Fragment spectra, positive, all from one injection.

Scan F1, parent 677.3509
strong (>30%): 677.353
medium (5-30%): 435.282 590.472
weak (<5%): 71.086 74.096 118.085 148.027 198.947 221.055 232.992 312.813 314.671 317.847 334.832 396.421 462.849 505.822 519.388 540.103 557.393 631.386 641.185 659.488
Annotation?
Fragments with one fitting formula: 74.096 C4H12N+, 71.086 C5H11+. Formula: undetermined. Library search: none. Retention 12.6 min.

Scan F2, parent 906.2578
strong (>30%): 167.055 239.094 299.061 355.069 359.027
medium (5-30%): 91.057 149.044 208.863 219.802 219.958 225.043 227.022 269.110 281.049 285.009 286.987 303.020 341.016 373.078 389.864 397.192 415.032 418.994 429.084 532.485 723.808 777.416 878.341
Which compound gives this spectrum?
Reads as siloxane background ion. Estimated probability 0.95. Retention 12.9 min.

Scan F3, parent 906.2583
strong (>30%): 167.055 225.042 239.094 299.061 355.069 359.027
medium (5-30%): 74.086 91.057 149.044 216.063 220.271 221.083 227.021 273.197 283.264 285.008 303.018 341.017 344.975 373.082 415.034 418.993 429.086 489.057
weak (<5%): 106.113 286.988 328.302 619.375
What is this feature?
Reads as siloxane background ion. Estimated probability 0.95. Retention 13.1 min.

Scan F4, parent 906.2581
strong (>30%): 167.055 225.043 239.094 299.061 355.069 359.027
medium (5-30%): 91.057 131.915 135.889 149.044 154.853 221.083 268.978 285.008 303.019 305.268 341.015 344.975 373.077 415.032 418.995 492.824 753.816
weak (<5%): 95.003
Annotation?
Reads as siloxane background ion. Estimated probability 0.95. Retention 13.2 min.

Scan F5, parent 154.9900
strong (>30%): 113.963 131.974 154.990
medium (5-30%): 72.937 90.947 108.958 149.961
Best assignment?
Reads as inorganic or metal-containing ion. Estimated probability 0.80. Retention 14.0 min.

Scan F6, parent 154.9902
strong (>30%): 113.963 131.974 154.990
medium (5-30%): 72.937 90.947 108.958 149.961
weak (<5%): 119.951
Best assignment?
Reads as inorganic or metal-containing ion. Estimated probability 0.80. Retention 14.0 min.

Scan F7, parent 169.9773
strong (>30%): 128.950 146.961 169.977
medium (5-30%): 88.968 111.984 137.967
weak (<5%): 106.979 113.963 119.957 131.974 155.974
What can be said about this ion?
Reads as inorganic or metal-containing ion. Estimated probability 0.80. Retention 14.0 min.

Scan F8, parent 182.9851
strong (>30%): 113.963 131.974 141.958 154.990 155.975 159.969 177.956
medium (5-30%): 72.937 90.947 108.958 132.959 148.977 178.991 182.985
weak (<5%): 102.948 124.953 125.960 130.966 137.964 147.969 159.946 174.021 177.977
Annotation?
Reads as inorganic or metal-containing ion. Estimated probability 0.80. Retention 14.0 min.

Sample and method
Source given for the study: environmental samples
MS platform: LTQ Orbitrap Elite
Material: sea spray aerosol on filter
Data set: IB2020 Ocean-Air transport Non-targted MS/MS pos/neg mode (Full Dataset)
Keywords: Non-targted MS/MS, DOM, Aerosols, Anthropogenic pollution
